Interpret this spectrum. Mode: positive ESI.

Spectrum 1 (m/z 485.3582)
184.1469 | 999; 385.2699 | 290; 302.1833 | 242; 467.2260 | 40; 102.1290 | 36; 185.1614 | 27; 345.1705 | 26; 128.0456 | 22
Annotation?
Tentative composition C26H49N2O6+. A better scan would help confirm this. It comes off at 3.5 min.

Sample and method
Mass spectrometer: LTQ Velos ETD
Run details: run type: pooled QC; method: LC-MS/MS lipidomics positive mode
Title: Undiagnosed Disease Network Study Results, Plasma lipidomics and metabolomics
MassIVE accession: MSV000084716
